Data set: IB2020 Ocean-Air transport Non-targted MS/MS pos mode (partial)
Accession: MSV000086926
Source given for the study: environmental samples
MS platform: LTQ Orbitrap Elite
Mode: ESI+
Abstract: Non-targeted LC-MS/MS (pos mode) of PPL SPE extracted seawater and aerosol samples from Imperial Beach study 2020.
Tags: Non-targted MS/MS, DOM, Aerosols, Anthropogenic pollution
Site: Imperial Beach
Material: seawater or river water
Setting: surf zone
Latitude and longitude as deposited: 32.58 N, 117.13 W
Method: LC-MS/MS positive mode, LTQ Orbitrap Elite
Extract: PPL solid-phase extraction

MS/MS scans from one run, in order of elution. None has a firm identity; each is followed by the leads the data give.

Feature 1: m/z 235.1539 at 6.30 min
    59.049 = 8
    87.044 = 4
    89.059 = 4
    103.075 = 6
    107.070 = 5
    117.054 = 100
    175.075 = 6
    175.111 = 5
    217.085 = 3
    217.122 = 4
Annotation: Tentatively methyl 2-[2-(2-butoxyethoxy)ethoxy]acetate, CCCCOCCOCCOCC(=O)OC or a related isomer (C11H22O5, [M+H]+). (p = 0.51).
Peak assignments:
  59.049 C3H7O+ loss of C8H16O4
  103.075 C5H11O2+ loss of C6H12O3
  107.070 C4H11O3+ loss of C7H12O2
  117.054 C5H9O3+ loss of C6H14O2
Structure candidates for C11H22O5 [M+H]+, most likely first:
  methyl 2-[2-(2-butoxyethoxy)ethoxy]acetate, CCCCOCCOCCOCC(=O)OC 0.38
  other 0.62

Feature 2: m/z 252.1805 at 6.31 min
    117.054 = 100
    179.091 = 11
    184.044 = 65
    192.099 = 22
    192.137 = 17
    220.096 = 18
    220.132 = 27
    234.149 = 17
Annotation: Ion formula probably C11H26NO5+.

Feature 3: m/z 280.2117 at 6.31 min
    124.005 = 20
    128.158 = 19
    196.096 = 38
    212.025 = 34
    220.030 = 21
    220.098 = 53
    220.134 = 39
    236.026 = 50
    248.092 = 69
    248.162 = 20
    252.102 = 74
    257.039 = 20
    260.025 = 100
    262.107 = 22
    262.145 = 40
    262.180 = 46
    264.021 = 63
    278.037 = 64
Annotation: Ion formula probably C13H30NO5+. This ion alone may not settle the call.

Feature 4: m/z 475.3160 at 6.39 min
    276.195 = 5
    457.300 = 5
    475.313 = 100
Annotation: Likely formula C27H42N2O5 ([M+H]+, ion C27H43N2O5+). (p = 0.78).
Peak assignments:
  276.195 C17H26NO2+ loss of C10H17NO3
  475.313 precursor
Structure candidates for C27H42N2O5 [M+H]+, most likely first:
  COc1ccc(CCNC(=O)C(C)C2CCC3(C)CCC(NC(C)=O)C(C)C3C2O)cc1OC 0.20
  COC(C(=O)NC(C(=O)N(C)C(C=C(C)C(=O)O)C(C)C)C(C)(C)C)C(C)(C)c1ccccc1 0.04
  other 0.76

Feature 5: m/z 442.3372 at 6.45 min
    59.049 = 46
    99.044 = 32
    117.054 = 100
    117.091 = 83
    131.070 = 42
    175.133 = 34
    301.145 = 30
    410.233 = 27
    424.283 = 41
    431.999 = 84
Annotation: [M+NH4]+ of C21H44O8, probably PPG (7), CC(O)COC(C)COC(C)COC(C)COC(C)COC(C)COC(C)CO. (p = 0.86).
Peak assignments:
  59.049 C3H7O+
  99.044 C5H7O2+
  117.054 C5H9O3+
  117.091 C6H13O2+
  131.070 C6H11O3+
  175.133 C9H19O3+
Structure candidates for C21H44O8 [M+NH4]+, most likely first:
  PPG (7), CC(O)COC(C)COC(C)COC(C)COC(C)COC(C)COC(C)CO 0.86
  other 0.14

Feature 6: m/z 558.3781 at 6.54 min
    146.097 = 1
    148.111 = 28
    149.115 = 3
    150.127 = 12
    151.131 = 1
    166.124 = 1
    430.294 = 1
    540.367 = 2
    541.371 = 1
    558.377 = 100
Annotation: By mass alone: 150.127 C10H16N+, 148.111 C10H14N+. Formula: undetermined. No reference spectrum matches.

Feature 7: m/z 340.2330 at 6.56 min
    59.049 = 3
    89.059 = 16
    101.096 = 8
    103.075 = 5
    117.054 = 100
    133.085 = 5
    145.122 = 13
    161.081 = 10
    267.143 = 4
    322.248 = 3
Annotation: [M+NH4]+ of C15H30O7, probably CCCCOCCOCCOCCOCCOCC(=O)OC. (p = 0.73).
Peak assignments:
  89.059 C4H9O2+
  101.096 C6H13O+ from *CCOCCCC
  103.075 C5H11O2+
  117.054 C5H9O3+ from *CCOCC(=O)OC
  133.085 C6H13O3+
  145.122 C8H17O2+ from *CCOCCOCCCC
  161.081 C7H13O4+ from *CCOCCOCC(=O)OC
Structure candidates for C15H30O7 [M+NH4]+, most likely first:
  CCCCOCCOCCOCCOCCOCC(=O)OC 0.73
  other 0.27

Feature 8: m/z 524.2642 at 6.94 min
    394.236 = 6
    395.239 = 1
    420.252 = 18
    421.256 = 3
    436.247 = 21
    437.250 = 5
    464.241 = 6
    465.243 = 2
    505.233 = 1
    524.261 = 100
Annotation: Ion formula probably C30H38NO7+. (p = 0.69).
Peak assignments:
  394.236 C25H32NO3+ loss of C5H6O4
  420.252 C27H34NO3+ loss of C3H4O4
  436.247 C27H34NO4+ loss of C3H4O3
  464.241 C28H34NO5+ loss of C2H4O2
  524.261 precursor

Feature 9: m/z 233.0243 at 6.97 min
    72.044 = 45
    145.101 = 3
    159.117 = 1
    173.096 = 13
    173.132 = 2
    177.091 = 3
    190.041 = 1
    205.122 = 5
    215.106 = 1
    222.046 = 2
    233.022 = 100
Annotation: Formula: undetermined. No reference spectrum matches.

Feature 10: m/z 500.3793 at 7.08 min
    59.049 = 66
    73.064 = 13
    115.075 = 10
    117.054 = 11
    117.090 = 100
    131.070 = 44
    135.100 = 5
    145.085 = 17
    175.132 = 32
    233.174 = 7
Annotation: [M+NH4]+ of C24H50O9, probably PPG (8), CC(O)COC(C)COC(C)COC(C)COC(C)COC(C)COC(C)COC(C)CO. (p = 0.76).
Peak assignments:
  59.049 C3H7O+
  73.064 C4H9O+
  115.075 C6H11O2+
  117.054 C5H9O3+
  117.090 C6H13O2+
  131.070 C6H11O3+
  135.100 C6H15O3+
  145.085 C7H13O3+
  175.132 C9H19O3+
  233.174 C12H25O4+
Structure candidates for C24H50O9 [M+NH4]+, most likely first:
  PPG (8), CC(O)COC(C)COC(C)COC(C)COC(C)COC(C)COC(C)COC(C)CO 0.76
  CC(O)COCC(C)OC(C)(C)OC(C)COCC(C)OC(C)(C)OC(C)COCC(C)O 0.05
  other 0.19

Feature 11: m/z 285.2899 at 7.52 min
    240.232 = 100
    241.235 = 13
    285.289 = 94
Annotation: Tentatively N-[3-(Dimethylamino)propyl]dodecanamide, CCCCCCCCCCCC(=O)NCCCN(C)C or a related isomer (C17H36N2O, [M+H]+). (p = 0.51).
Peak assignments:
  240.232 C15H30NO+ loss of C2H7N
  285.289 precursor
Structure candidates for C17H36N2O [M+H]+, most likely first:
  N-[3-(Dimethylamino)propyl]dodecanamide, CCCCCCCCCCCC(=O)NCCCN(C)C 0.51
  N-[2-(dimethylamino)ethyl]tridecanamide, CCCCCCCCCCCCC(=O)NCCN(C)C 0.07
  N-[3-(ethylamino)propyl]dodecanamide, CCCCCCCCCCCC(=O)NCCCNCC 0.06
  other 0.36

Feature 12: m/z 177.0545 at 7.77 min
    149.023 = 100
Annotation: Ion formula C10H9O3+; adduct and structure open. (p = 0.97).
Peak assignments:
  149.023 C8H5O3+ loss of C2H4
Structure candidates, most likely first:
  Monoethyl phthalate, CCOC(=O)c1ccccc1C(=O)O as [M+H-H2O]+ 0.30
  3,4-dihydro-2-benzoxepine-1,5-dione, O=C1CCOC(=O)c2ccccc21 as [M+H]+ 0.03
  other 0.67

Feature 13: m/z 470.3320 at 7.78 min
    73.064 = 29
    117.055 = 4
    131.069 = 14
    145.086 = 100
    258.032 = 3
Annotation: Likely formula C22H44O9 ([M+NH4]+, ion C22H48NO9+). (p = 0.75).
Peak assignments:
  73.064 C4H9O+
  117.055 C5H9O3+
  131.069 C6H11O3+
  145.086 C7H13O3+
Structure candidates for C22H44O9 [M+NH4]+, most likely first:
  CCOC(=O)CCOCCOCCOCCOCCOCCOCCOCC(C)CC 0.13
  CCCCCOCCOCCOCCOCCOCCOCCOCCC(=O)OCC 0.05
  other 0.82

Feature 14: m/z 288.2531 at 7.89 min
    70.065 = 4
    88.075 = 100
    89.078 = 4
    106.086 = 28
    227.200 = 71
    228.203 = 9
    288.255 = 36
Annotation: Tentatively Lauryl diethanolamide, CCCCCCCCCCCC(=O)N(CCO)CCO or a related isomer (C16H33NO3, [M+H]+). (p = 0.61).
Peak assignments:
  70.065 C4H8N+
  88.075 C4H10NO+
  106.086 C4H12NO2+ loss of C12H22O
  227.200 C14H27O2+ loss of C2H7NO
  288.255 precursor
Structure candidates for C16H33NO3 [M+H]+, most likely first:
  Lauryl diethanolamide, CCCCCCCCCCCC(=O)N(CCO)CCO 0.61
  2-(2-hydroxyethylamino)ethyl dodecanoate, CCCCCCCCCCCC(=O)OCCNCCO 0.06
  other 0.33

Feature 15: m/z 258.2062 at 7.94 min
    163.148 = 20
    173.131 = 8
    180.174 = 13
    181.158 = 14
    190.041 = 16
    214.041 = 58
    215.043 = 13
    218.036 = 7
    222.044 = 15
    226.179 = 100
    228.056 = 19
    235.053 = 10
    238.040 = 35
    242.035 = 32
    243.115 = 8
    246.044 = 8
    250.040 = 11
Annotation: Ion formula probably C14H28NO3+. A better scan would help confirm this.

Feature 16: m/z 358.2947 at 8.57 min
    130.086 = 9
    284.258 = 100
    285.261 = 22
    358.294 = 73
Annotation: Ion formula probably C20H40NO4+. (p = 0.71).
Peak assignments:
  130.086 C6H12NO2+
  284.258 C17H34NO2+ loss of C3H6O2
  358.294 precursor

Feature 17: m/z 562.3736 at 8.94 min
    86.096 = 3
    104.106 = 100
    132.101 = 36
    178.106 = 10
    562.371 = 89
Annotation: Ion formula probably C32H52NO7+. (p = 0.85).
Peak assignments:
  104.106 C5H14NO+
  132.101 C6H14NO2+
  178.106 C7H16NO4+
  562.371 precursor

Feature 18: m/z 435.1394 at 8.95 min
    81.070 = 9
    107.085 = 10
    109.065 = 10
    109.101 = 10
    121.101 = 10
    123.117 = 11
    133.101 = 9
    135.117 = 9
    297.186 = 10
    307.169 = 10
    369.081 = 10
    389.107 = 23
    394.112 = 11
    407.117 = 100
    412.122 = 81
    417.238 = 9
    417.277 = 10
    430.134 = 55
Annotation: By mass alone: 133.101 C10H13+, 121.101 C9H13+, 109.101 C8H13+, 109.065 C7H9O+, 107.085 C8H11+, 81.070 C6H9+. Formula: undetermined. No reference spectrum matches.

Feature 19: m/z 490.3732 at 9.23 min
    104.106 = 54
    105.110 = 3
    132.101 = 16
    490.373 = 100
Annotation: [M+H]+ of C26H51NO7; probably LDGCC 16:0, CCCCCCCCCCCCCCCC(=O)OCC(O)COC(OCC[N+](C)(C)C)C(=O)[O-] or a near isomer. (p = 0.84).
Peak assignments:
  104.106 C5H14NO+
  132.101 C6H14NO2+
  490.373 precursor
Structure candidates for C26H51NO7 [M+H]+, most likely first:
  LDGCC 16:0, CCCCCCCCCCCCCCCC(=O)OCC(O)COC(OCC[N+](C)(C)C)C(=O)[O-] 0.84
  other 0.16

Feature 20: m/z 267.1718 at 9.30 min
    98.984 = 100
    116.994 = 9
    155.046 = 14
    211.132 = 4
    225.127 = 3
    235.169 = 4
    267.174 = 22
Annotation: Tentatively Tributyl phosphate, CCCCOP(=O)(OCCCC)OCCCC (C12H27O4P, [M+H]+). A better scan would help confirm this. (p = 0.54).
Peak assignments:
  98.984 H4O4P+ loss of C12H24
  155.046 C4H12O4P+ loss of C8H16
Structure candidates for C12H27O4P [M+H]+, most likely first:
  Tributyl phosphate, CCCCOP(=O)(OCCCC)OCCCC 0.54
  other 0.46

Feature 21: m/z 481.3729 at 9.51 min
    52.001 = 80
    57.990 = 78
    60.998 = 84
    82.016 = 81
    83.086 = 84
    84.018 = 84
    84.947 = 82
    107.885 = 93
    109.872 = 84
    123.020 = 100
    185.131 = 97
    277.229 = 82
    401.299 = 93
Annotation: Ion formula probably C25H53O8+. A better scan would help confirm this.

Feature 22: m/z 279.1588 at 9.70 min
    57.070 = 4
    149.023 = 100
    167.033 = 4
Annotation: Tentatively Dibutyl phthalate, CCCCOC(=O)c1ccccc1C(=O)OCCCC or a related isomer (C16H22O4, [M+H]+). (p = 0.51).
Peak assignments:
  149.023 C8H5O3+ loss of C8H18O
Structure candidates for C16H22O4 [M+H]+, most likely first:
  Dibutyl phthalate, CCCCOC(=O)c1ccccc1C(=O)OCCCC 0.51
  Diisobutyl phthalate, CC(C)COC(=O)c1ccccc1C(=O)OCC(C)C 0.07
  MEHP, CCCCC(CC)COC(=O)c1ccccc1C(=O)O 0.05
  other 0.37

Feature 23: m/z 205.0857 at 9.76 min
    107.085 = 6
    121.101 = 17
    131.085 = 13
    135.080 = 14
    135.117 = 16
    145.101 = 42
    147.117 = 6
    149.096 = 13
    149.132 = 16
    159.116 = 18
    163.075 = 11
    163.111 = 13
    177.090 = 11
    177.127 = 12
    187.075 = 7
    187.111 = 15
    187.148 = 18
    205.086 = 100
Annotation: Ion formula C12H13O3+; adduct and structure open.

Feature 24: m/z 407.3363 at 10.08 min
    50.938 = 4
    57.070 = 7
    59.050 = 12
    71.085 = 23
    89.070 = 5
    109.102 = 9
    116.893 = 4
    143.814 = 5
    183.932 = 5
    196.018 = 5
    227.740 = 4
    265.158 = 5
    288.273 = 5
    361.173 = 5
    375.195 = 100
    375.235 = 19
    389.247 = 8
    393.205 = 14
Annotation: Ion formula C22H47O6+; adduct and structure open. A better scan would help confirm this.

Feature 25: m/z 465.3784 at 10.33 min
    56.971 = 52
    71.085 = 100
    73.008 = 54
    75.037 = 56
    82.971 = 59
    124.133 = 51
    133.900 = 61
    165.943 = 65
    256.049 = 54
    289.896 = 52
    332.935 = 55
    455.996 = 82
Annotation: Ion formula probably C25H53O7+. A better scan would help confirm this.
